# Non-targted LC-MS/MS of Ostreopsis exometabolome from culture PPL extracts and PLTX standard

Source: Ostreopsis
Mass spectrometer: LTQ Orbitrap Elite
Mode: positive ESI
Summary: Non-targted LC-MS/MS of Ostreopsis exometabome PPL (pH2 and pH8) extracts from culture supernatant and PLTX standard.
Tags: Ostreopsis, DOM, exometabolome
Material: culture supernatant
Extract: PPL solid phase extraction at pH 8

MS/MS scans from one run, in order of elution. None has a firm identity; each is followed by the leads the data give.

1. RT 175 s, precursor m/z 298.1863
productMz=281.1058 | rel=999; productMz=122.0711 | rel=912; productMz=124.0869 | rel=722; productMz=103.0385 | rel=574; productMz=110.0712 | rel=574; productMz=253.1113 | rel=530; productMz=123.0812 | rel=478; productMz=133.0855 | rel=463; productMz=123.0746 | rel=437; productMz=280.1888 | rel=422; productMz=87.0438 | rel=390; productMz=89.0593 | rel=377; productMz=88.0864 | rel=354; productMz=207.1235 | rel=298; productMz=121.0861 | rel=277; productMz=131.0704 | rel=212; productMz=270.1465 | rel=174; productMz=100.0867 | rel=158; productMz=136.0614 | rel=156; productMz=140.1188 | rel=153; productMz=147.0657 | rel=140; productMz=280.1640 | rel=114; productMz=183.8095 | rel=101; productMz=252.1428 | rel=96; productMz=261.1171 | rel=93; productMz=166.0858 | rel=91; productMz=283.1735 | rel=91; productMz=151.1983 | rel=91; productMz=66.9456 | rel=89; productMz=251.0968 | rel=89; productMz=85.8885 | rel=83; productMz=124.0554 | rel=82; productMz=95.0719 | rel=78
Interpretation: The ion is C12H28NO7+. A better scan would help confirm this.

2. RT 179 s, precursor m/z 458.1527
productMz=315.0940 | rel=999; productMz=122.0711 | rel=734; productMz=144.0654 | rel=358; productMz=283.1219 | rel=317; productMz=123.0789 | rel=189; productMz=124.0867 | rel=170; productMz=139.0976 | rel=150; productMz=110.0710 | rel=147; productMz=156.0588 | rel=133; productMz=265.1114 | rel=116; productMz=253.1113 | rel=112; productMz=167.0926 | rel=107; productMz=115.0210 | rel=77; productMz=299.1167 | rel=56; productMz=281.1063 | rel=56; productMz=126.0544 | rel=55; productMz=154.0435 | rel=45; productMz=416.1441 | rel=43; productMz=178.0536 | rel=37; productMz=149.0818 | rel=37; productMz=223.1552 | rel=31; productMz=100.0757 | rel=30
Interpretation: Ion formula probably C18H28N5O5S2+. Estimated probability 0.54.
Assigned peaks: m/z 315.0940 C12H19N4O2S2+; m/z 299.1167 C12H19N4O3S+; m/z 283.1219 C12H19N4O2S+; m/z 281.1063 C12H17N4O2S+; m/z 265.1114 C12H17N4OS+; m/z 253.1113 C11H17N4OS+; m/z 167.0926 C7H11N4O+; m/z 156.0588 C6H10N3S+; m/z 154.0435 C6H8N3S+; m/z 144.0654 C6H10NO3+; m/z 139.0976 C6H11N4+; m/z 126.0544 C6H8NO2+; m/z 124.0867 C6H10N3+; m/z 123.0789 C6H9N3+•; m/z 122.0711 C6H8N3+; m/z 115.0210 C5H7OS+; m/z 110.0710 C5H8N3+

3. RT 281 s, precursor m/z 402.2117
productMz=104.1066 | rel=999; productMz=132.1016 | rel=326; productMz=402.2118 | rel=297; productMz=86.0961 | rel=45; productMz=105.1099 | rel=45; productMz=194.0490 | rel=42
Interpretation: Small ions: 132.1016 C6H14NO2+, 104.1066 C5H14NO+. Formula candidates: C19H32NO8+ (score 0.84, explains 81%).

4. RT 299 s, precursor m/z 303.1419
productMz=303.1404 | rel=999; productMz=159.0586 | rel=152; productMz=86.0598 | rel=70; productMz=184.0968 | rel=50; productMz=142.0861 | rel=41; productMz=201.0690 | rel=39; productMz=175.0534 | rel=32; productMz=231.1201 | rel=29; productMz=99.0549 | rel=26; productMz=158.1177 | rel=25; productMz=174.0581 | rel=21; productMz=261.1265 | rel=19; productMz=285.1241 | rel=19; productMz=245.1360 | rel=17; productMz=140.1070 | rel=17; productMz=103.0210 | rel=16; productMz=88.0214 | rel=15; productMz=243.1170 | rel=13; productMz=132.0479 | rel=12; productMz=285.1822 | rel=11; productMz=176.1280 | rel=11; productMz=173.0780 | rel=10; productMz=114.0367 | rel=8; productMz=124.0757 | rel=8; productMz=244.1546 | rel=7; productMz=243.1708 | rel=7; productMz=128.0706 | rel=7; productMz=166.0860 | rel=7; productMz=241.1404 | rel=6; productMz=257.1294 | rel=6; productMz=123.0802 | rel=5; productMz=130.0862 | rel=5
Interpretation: Small ions: 158.1177 C8H16NO2+, 142.0861 C7H12NO2+, 140.1070 C8H14NO+, 124.0757 C7H10NO+, 99.0549 C4H7N2O+, 86.0598 C4H8NO+.

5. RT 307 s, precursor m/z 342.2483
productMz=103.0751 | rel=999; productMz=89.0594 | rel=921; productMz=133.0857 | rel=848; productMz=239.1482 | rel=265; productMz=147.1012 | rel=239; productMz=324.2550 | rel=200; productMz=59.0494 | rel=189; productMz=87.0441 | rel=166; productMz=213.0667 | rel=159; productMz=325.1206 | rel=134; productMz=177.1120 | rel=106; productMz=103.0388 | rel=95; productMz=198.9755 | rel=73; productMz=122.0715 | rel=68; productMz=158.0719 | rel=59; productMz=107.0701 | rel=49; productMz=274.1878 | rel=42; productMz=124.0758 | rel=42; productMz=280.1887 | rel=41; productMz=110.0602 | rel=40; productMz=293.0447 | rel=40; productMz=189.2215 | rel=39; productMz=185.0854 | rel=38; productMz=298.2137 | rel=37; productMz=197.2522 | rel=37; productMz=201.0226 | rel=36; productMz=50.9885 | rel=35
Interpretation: Ion C15H36NO7+, likely [M+NH4]+ of C15H32O7; structure open. Class: Organooxygen compounds. Estimated probability 0.86.
Assigned peaks: m/z 239.1482 C10H23O6+; m/z 177.1120 C8H17O4+; m/z 147.1012 C7H15O3+; m/z 133.0857 C6H13O3+; m/z 107.0701 C4H11O3+; m/z 103.0751 C5H11O2+; m/z 103.0388 C4H7O3+; m/z 89.0594 C4H9O2+; m/z 87.0441 C4H7O2+; m/z 59.0494 C3H7O+
Structure candidates for C15H32O7 [M+NH4]+, most likely first: CC(CO)OCC(C)OCC(C)OCCOCCOCCO (in silico): 0.06; CC(O)COC(C)COC(C)COCCOCCOCCO (in silico): 0.06; CCOCCOCCOCCOCCOCCOCCOC: 0.06; none of these: 0.82

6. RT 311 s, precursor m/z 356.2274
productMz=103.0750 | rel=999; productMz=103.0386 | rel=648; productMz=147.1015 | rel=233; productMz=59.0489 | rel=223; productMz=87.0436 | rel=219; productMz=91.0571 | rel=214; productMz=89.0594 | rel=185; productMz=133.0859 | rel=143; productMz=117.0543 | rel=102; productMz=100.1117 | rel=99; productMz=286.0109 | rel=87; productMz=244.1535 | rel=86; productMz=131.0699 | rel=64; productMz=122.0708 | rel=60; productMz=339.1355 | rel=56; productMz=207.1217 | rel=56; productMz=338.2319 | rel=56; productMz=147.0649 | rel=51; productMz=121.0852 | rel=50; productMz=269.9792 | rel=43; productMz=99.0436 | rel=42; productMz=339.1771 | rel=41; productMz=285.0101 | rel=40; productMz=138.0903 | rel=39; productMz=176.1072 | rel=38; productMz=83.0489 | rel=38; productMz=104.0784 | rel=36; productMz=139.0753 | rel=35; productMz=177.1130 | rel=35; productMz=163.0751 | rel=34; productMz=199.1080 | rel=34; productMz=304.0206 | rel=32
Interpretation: Formula candidates: C15H34NO8+ (score 0.76, explains 72%). Assuming C15H34NO8+: fragments: 244.1535 C12H22NO4+, 207.1217 C9H19O5+, 147.1015 C7H15O3+, 147.0649 C6H11O4+, 133.0859 C6H13O3+, 131.0699 C6H11O3+, 121.0852 C5H13O3+, 117.0543 C5H9O3+, 103.0750 C5H11O2+, 103.0386 C4H7O3+, 99.0436 C5H7O2+, 89.0594 C4H9O2+, 87.0436 C4H7O2+, 59.0489 C3H7O+.

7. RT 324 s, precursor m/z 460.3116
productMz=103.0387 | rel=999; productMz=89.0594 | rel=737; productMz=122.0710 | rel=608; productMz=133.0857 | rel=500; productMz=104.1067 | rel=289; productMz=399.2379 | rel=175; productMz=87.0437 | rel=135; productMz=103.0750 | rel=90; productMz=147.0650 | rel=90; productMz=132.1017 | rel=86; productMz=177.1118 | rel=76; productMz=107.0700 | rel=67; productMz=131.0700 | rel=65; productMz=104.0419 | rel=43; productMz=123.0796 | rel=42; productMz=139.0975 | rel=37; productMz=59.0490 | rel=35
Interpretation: Ion formula probably C20H46NO10+. Class: Organooxygen compounds. Estimated probability 0.76.
Assigned peaks: m/z 177.1118 C8H17O4+; m/z 147.0650 C6H11O4+; m/z 133.0857 C6H13O3+; m/z 131.0700 C6H11O3+; m/z 123.0796 C8H11O+; m/z 107.0700 C4H11O3+; m/z 103.0750 C5H11O2+; m/z 103.0387 C4H7O3+; m/z 89.0594 C4H9O2+; m/z 87.0437 C4H7O2+

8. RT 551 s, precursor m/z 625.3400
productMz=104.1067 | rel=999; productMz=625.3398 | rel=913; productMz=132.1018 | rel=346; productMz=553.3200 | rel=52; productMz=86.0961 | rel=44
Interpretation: Small ions: 132.1018 C6H14NO2+, 104.1067 C5H14NO+. Formula candidates: C35H50N2O6P+ (score 0.10, explains 92%).

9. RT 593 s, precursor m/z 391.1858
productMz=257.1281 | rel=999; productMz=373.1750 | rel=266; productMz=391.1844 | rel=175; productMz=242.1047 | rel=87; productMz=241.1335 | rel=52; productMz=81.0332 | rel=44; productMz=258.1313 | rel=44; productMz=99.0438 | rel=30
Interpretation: Ion C20H27N2O6+, likely [M+H]+ of C20H26N2O6; structure open. Estimated probability 0.77.
Assigned peaks: m/z 391.1844 precursor; m/z 373.1750 C20H25N2O5+; m/z 257.1281 C15H17N2O2+; m/z 241.1335 C15H17N2O+; m/z 81.0332 C5H5O+

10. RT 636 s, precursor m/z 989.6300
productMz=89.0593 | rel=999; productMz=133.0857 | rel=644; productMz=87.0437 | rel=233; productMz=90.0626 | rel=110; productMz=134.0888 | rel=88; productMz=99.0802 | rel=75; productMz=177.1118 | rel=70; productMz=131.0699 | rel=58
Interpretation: Small ions: 133.0857 C6H13O3+, 131.0699 C6H11O3+, 99.0802 C6H11O+, 89.0593 C4H9O2+, 87.0437 C4H7O2+.

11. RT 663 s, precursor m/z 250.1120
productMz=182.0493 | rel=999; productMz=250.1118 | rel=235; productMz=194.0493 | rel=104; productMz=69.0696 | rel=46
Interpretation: Likely N-(3-methylbut-2-enyl)-2-methylsulfanyl-7H-purin-6-amine, CSc1nc(NCC=C(C)C)c2[nH]cnc2n1 (C11H15N5S, [M+H]+). Class: Imidazopyrimidines. Estimated probability 0.74.
Assigned peaks: m/z 250.1118 precursor; m/z 194.0493 C7H8N5S+ (piece *CNc1nc(SC)nc2nc[nH]c12); m/z 182.0493 C6H8N5S+ (piece *Nc1nc(SC)nc2nc[nH]c12); m/z 69.0696 C5H9+ (piece *CC=C(C)C)
Structure candidates for C11H15N5S [M+H]+, most likely first: N-(3-methylbut-2-enyl)-2-methylsulfanyl-7H-purin-6-amine, CSc1nc(NCC=C(C)C)c2[nH]cnc2n1: 0.74; none of these: 0.26

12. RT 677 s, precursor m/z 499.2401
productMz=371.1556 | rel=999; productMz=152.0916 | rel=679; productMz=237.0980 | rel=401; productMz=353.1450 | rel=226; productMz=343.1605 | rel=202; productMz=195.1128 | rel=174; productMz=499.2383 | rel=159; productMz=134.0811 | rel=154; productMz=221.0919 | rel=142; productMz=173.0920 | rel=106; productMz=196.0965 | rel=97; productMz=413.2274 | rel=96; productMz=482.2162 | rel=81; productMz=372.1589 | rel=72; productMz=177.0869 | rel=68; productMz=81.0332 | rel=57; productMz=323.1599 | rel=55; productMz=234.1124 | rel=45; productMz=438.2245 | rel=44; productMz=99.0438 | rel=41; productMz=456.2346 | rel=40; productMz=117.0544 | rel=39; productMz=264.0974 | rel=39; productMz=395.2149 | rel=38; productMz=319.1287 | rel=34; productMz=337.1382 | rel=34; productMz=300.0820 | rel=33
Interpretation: Formula candidates: C22H35N4O9+ (score 0.83, explains 90%); C23H39N4O4S2+ (score 0.16, explains 93%). If right, neutral C22H34N4O9, [M+H]+. Assuming C22H35N4O9+: fragments: 456.2346 C21H34N3O8+, 413.2274 C20H33N2O7+, 371.1556 C15H23N4O7+, 353.1450 C15H21N4O6+, 343.1605 C14H23N4O6+, 323.1599 C16H23N2O5+, 237.0980 C10H13N4O3+, 234.1124 C13H16NO3+, 221.0919 C11H13N2O3+, 196.0965 C10H14NO3+, 195.1128 C10H15N2O2+, 177.0869 C6H13N2O4+, 173.0920 C7H13N2O3+, 152.0916 C5H14NO4+, 134.0811 C5H12NO3+, 99.0438 C5H7O2+, 81.0332 C5H5O+.

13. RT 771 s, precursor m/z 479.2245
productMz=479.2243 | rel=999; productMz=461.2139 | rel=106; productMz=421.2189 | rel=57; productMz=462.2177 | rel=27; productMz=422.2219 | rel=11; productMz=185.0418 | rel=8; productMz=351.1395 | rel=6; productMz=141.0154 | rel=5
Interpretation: Ion C23H36NaO9+, likely [M+Na]+ of C23H36O9; structure open. Estimated probability 0.87.
Assigned peaks: m/z 479.2243 precursor; m/z 461.2139 C23H34NaO8+; m/z 421.2189 C21H34NaO7+; m/z 185.0418 C6H10NaO5+; m/z 141.0154 C4H6NaO4+

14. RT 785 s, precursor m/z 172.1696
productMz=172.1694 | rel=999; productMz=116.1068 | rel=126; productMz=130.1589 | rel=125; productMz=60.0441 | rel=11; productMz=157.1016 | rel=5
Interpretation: Likely N,N-Dibutylacetamide, CCCCN(CCCC)C(C)=O (C10H21NO, [M+H]+). Estimated probability 0.71.
Assigned peaks: m/z 172.1694 precursor; m/z 130.1589 C8H20N+; m/z 116.1068 C6H14NO+ (piece *N(CCCC)C(C)=O); m/z 60.0441 C2H6NO+
Structure candidates for C10H21NO [M+H]+, most likely first: N,N-Dibutylacetamide, CCCCN(CCCC)C(C)=O: 0.71; none of these: 0.29

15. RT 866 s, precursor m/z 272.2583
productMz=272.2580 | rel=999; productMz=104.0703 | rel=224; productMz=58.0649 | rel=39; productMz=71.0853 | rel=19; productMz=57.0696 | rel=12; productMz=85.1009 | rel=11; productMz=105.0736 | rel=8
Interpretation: Likely 2-(Dodecyldimethylammonio)acetate, CCCCCCCCCCCC[N+](C)(C)CC(=O)[O-] or a close isomer (C16H33NO2, [M+H]+). Class: Carboxylic acids and derivatives. Estimated probability 0.82.
Assigned peaks: m/z 272.2580 precursor; m/z 104.0703 C4H10NO2+; m/z 85.1009 C6H13+; m/z 71.0853 C5H11+; m/z 58.0649 C3H8N+; m/z 57.0696 C4H9+
Structure candidates for C16H33NO2 [M+H]+, most likely first: 2-(Dodecyldimethylammonio)acetate, CCCCCCCCCCCC[N+](C)(C)CC(=O)[O-]: 0.82; none of these: 0.18

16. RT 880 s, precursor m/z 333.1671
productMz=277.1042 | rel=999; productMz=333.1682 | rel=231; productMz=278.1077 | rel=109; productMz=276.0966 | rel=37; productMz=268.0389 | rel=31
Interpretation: Ion formula probably C17H26NaO5+. Another ion of the same compound would help confirm this. Estimated probability 0.70.
Assigned peaks: m/z 333.1682 precursor; m/z 277.1042 C13H18NaO5+
